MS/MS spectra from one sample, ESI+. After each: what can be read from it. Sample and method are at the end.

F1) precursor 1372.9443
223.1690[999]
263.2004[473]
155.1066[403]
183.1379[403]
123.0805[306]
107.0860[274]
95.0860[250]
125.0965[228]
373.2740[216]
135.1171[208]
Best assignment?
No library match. Formula: undetermined. Low-mass fragments fit 135.1171 C10H15+, 125.0965 C8H13O+, 107.0860 C8H11+, 95.0860 C7H11+. It comes off at 1119 s.

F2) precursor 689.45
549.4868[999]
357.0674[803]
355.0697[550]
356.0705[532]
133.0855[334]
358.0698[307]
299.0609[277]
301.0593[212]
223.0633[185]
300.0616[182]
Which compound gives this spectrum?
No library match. Formula: undetermined. It comes off at 1121 s.

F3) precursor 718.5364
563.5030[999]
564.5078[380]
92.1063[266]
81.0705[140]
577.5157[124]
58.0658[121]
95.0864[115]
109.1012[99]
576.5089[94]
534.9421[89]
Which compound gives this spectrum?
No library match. Formula: undetermined. Low-mass fragments fit 109.1012 C8H13+, 95.0864 C7H11+, 81.0705 C6H9+, 58.0658 C3H8N+. It comes off at 1122 s.

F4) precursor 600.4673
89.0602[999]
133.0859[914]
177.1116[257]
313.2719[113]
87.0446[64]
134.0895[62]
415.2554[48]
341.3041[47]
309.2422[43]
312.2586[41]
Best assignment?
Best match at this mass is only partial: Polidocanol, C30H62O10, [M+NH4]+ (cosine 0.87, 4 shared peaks). Formula: undetermined. Low-mass fragments fit 89.0602 C4H9O2+, 87.0446 C4H7O2+. Commonly read as 89.0602 (polyethylene glycol unit), though other structures fit. It comes off at 1123 s.

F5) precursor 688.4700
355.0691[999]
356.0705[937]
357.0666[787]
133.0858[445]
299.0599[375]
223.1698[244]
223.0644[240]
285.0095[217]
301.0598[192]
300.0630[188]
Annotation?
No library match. Formula: undetermined. It comes off at 1123 s.

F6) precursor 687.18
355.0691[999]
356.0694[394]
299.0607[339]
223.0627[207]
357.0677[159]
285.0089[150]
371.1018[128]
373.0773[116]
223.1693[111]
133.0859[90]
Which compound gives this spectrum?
Reads as siloxane background ion. Estimated probability 0.95. It comes off at 1125 s.

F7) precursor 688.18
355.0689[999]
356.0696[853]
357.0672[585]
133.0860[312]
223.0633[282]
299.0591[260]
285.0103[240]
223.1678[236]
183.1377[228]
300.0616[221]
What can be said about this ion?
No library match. Formula: undetermined. Low-mass fragments fit 133.0860 C6H13O3+. Commonly read as 133.0860 (polyethylene glycol unit), though other structures fit. It comes off at 1125 s.

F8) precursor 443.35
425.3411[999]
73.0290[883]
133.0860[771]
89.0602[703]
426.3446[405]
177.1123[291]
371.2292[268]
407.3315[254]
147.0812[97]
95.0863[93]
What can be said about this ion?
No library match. Formula: undetermined. Low-mass fragments fit 95.0863 C7H11+, 89.0602 C4H9O2+, 73.0290 C3H5O2+. Commonly read as 89.0602 (polyethylene glycol unit), though other structures fit. It comes off at 1127 s.

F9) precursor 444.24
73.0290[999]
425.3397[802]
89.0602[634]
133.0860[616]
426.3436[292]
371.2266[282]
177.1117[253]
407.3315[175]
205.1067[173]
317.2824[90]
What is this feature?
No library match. Formula: undetermined. Low-mass fragments fit 133.0860 C6H13O3+, 89.0602 C4H9O2+, 73.0290 C3H5O2+. Commonly read as 133.0860 (polyethylene glycol unit), 89.0602 (polyethylene glycol unit), though other structures fit. It comes off at 1128 s.

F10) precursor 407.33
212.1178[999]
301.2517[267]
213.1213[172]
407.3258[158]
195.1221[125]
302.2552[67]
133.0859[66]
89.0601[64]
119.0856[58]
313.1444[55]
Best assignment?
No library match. Formula: undetermined. Low-mass fragments fit 119.0856 C9H11+, 89.0601 C4H9O2+. It comes off at 1129 s.

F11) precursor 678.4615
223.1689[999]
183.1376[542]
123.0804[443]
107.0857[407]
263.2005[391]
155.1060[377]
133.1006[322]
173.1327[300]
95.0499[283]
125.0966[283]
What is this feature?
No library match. Formula: undetermined. Low-mass fragments fit 173.1327 C13H17+, 125.0966 C8H13O+, 107.0857 C8H11+, 95.0499 C6H7O+. It comes off at 1131 s.

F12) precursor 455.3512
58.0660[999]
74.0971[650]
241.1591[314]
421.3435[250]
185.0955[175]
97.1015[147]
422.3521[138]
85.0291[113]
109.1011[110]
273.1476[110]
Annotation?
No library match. Formula: undetermined. Low-mass fragments fit 109.1011 C8H13+, 97.1015 C7H13+, 85.0291 C4H5O2+, 74.0971 C4H12N+. It comes off at 1134 s.

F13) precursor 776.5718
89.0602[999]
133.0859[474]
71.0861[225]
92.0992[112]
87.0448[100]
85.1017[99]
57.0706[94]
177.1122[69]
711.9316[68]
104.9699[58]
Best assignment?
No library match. Formula: undetermined. Low-mass fragments fit 89.0602 C4H9O2+, 87.0448 C4H7O2+, 85.1017 C6H13+, 71.0861 C5H11+, 57.0706 C4H9+. Commonly read as 89.0602 (polyethylene glycol unit), though other structures fit. It comes off at 1136 s.

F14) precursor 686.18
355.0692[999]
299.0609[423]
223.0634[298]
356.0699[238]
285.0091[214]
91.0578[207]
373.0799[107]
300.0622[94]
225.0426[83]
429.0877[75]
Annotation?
Reads as siloxane background ion. Estimated probability 0.95. It comes off at 1137 s.

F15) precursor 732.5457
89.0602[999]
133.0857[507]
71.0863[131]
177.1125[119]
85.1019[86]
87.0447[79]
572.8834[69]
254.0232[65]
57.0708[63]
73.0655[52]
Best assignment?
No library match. Formula: undetermined. Low-mass fragments fit 89.0602 C4H9O2+, 87.0447 C4H7O2+, 85.1019 C6H13+, 73.0655 C4H9O+, 71.0863 C5H11+. Commonly read as 89.0602 (polyethylene glycol unit), though other structures fit. It comes off at 1138 s.

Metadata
Species: Theonella swinhoei
Instrument: Q Exactive
Study design: Extracts of Theonella swinhoei (white chemotype) sponges from Israel and Japan were analysed by LC-MS to study production of theonellamide peptides. Runs cover whole sponge, separated cell fractions and different extraction or acquisition settings.
Preparation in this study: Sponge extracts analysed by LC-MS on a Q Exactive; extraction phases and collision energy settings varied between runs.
Dataset: Theonella swinhoei (white chemotype)
MassIVE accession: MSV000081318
